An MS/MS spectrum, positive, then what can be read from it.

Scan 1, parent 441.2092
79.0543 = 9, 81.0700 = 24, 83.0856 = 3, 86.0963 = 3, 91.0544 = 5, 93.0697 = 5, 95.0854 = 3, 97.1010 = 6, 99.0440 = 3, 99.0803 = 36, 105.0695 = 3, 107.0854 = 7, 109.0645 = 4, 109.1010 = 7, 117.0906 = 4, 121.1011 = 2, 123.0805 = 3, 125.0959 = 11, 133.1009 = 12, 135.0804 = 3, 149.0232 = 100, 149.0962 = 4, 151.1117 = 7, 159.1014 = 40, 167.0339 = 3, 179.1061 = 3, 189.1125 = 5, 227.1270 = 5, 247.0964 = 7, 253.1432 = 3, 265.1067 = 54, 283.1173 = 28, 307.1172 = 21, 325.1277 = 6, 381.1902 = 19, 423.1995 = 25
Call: Best ion formula, uncertain: C20H34NaO9+. It comes off at 4.2 min.
Fragment ions: 79.0543 C6H7+; 81.0700 C6H9+; 91.0544 C7H7+; 93.0697 C7H9+; 97.1010 C7H13+; 99.0803 C6H11O+; 107.0854 C8H11+; 109.1010 C8H13+; 133.1009 C10H13+; 149.0232 C8H5O3+; 151.1117 C10H15O+; 159.1014 C8H15O3+; 189.1125 C9H17O4+; 227.1270 C12H19O4+; 283.1173 C14H19O6+; 381.1902 C20H29O7+; 423.1995 C20H32NaO8+

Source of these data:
Study organism: Homo sapiens
Acquired on: Q Exactive
Material: surface swab
Extract: ethanol
Setting: house
Project: Homechem LCMS data
Repository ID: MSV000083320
